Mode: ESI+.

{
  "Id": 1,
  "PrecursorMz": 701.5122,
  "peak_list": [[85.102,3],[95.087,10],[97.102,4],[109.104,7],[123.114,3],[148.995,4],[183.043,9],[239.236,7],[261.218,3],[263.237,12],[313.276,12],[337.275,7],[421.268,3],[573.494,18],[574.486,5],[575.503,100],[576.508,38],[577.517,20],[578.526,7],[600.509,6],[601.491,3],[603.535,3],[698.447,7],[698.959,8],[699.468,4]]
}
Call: [M+H]+ of C39H73O8P; a weak lead is CCCCCC=CCC=CCCCCCCCC(=O)OCC(COP(=O)(O)OCC)OC(=O)CCCCCCCCCCCCCCC or something close to it. Estimated probability 0.53. tR 10.8 min.
Chance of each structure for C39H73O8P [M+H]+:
1-palmitoyl-2-linoleoyl-glycero-3-phosphoethanol, CCCCCC=CCC=CCCCCCCCC(=O)OC(COC(=O)CCCCCCCCCCCCCCC)COP(=O)(O)OCC 30%
CCCCCC=CCC=CCCCCCCCC(=O)OCC(COP(=O)(O)OCC)OC(=O)CCCCCCCCCCCCCCC 14%
something else 56%
Assigned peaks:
577.517 = C37H69O4+ (loss of C2H5O4P)
575.503 = C37H67O4+ (loss of C2H7O4P)
263.237 = C18H31O+
239.236 = C16H31O+
183.043 = C12H7O2+

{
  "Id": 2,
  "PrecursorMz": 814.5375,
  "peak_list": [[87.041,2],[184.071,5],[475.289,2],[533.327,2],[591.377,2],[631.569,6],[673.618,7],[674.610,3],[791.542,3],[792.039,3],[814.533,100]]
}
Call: Ion formula probably C47H77NO8P+. This scan alone may not settle the call. tR 10.6 min.

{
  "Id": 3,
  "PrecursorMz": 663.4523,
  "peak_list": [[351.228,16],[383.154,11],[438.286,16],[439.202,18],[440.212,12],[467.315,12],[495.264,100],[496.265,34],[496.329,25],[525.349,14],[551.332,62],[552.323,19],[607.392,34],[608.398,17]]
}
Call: Likely Tris(2,4-di-tert-butylphenyl)phosphate, CC(C)(C)c1ccc(OP(=O)(Oc2ccc(C(C)(C)C)cc2C(C)(C)C)Oc2ccc(C(C)(C)C)cc2C(C)(C)C)c(C(C)(C)C)c1 (C42H63O4P, [M+H]+). Estimated probability 0.81. tR 11.9 min.
Chance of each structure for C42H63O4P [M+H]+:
Tris(2,4-di-tert-butylphenyl)phosphate, CC(C)(C)c1ccc(OP(=O)(Oc2ccc(C(C)(C)C)cc2C(C)(C)C)Oc2ccc(C(C)(C)C)cc2C(C)(C)C)c(C(C)(C)C)c1 81%
something else 19%
Assigned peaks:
608.398 = C38H57O4P+•
607.392 = C38H56O4P+ (loss of C4H8)
525.349 = C33H50O3P+ (loss of C9H14O)
495.264 = C30H40O4P+ (loss of C12H24)
440.212 = C26H33O4P+•
439.202 = C26H32O4P+
438.286 = C25H43O4P+•

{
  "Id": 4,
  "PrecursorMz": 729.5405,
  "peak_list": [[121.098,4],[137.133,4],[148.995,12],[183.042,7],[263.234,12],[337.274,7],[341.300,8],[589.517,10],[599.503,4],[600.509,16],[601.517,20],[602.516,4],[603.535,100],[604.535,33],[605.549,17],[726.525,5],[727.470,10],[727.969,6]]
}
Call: [M+H]+ of C41H77O8P; a weak lead is CCCCCC=CCC=CCCCCCCCC(=O)OC(COC(=O)CCCCCCCCCCCCCCCCC)COP(=O)(O)OCC or something close to it. Estimated probability 0.63. tR 10.6 min.
Chance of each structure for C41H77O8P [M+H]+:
CCCCCC=CCC=CCCCCCCCC(=O)OC(COC(=O)CCCCCCCCCCCCCCCCC)COP(=O)(O)OCC 63%
something else 37%
Assigned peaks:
605.549 = C39H73O4+ (loss of C2H5O4P)
603.535 = C39H71O4+ (loss of C2H7O4P)
601.517 = C39H69O4+ (loss of C2H9O4P)
600.509 = C39H68O4+•
589.517 = C38H69O4+ (loss of C3H9O4P)
337.274 = C21H37O3+
183.042 = C5H12O5P+

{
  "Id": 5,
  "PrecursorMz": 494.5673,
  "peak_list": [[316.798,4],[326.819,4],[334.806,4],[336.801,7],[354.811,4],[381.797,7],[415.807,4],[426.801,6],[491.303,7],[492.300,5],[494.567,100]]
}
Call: Reads as inorganic or metal-containing ion. Estimated probability 0.80. tR 11.4 min.

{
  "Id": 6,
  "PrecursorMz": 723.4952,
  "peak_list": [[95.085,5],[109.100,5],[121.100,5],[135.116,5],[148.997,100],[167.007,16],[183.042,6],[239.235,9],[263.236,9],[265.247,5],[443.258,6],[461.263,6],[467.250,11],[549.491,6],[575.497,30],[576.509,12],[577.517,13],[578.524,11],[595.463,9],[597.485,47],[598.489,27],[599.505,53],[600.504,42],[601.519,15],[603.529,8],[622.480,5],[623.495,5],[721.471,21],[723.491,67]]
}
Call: [M+Na]+ of C39H73O8P; a weak lead is CCCCCC=CCC=CCCCCCCCC(=O)OCC(COP(=O)(O)OCC)OC(=O)CCCCCCCCCCCCCCC or something close to it. Estimated probability 0.52. tR 10.5 min.
Chance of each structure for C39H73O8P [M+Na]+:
1-palmitoyl-2-linoleoyl-glycero-3-phosphoethanol, CCCCCC=CCC=CCCCCCCCC(=O)OC(COC(=O)CCCCCCCCCCCCCCC)COP(=O)(O)OCC 30%
CCCCCC=CCC=CCCCCCCCC(=O)OCC(COP(=O)(O)OCC)OC(=O)CCCCCCCCCCCCCCC 20%
CCCCCC=CCC=CCCCCCCCC(=O)OC(COC(=O)C(C)CCCCCCCCCCCCC)COP(=O)(O)OCC 4%
something else 46%
Assigned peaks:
723.491 = C39H73NaO8P+ (precursor)
603.529 = C37H72NaO4+ (loss of C2HO4P)
598.489 = C37H67NaO4+•
467.250 = C23H41NaO6P+
263.236 = C18H31O+
167.007 = C2H9NaO5P+
148.997 = C2H7NaO4P+
135.116 = C10H15+
109.100 = C8H13+
95.085 = C7H11+

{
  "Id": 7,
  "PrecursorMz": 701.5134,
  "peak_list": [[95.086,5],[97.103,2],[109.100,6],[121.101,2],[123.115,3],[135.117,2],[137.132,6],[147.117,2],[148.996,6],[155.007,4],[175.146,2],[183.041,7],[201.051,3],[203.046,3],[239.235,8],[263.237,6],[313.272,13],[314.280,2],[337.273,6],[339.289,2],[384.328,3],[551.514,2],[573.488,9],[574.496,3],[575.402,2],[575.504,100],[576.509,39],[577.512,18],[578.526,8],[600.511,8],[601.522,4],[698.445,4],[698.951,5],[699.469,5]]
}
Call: [M+H]+ of C39H73O8P; a weak lead is 1-palmitoyl-2-linoleoyl-glycero-3-phosphoethanol, CCCCCC=CCC=CCCCCCCCC(=O)OC(COC(=O)CCCCCCCCCCCCCCC)COP(=O)(O)OCC or something close to it. Class: Glycerophospholipids. Estimated probability 0.55. tR 10.3 min.
Chance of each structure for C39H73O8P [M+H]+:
1-palmitoyl-2-linoleoyl-glycero-3-phosphoethanol, CCCCCC=CCC=CCCCCCCCC(=O)OC(COC(=O)CCCCCCCCCCCCCCC)COP(=O)(O)OCC 55%
CCCCCC=CCC=CCCCCCCCC(=O)OCC(COP(=O)(O)OCC)OC(=O)CCCCCCCCCCCCCCC 13%
CCCCCC=CCC=CCCCCCCCC(=O)OC(COC(=O)C(C)CCCCCCCCCCCCC)COP(=O)(O)OCC 3%
something else 29%
Assigned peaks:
575.504 = C37H67O4+ (loss of C2H7O4P)
573.488 = C37H65O4+ (loss of C2H9O4P)
337.273 = C21H37O3+
313.272 = C19H37O3+
263.237 = C18H31O+
183.041 = C5H12O5P+
137.132 = C10H17+
95.086 = C7H11+

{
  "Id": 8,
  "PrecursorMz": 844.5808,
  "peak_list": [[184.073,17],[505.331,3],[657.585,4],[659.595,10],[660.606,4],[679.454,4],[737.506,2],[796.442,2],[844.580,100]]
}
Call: Ion formula probably C49H83NO8P+. This scan alone may not settle the call. Estimated probability 0.58. tR 10.5 min.
Assigned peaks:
844.580 = C49H83NO8P+ (precursor)
737.506 = C42H74O8P+ (loss of C7H9N)
660.606 = C46H78NO+ (loss of C3H5O7P)
659.595 = C43H79O4+ (loss of C6H4NO4P)
505.331 = C33H45O4+
184.073 = C5H15NO4P+

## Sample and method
Source given for the study: food metagenome
Instrument: maXis
Study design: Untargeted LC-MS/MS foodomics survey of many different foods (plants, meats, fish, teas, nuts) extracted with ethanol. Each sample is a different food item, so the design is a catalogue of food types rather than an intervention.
Sample metadata: extract: ethanol; material: Organic Blueberries, Driscoll's; method: C18 RP-UHPLC, positive mode, Bruker maXis Impact; setting: food; food type: Blueberries_raw
Dataset: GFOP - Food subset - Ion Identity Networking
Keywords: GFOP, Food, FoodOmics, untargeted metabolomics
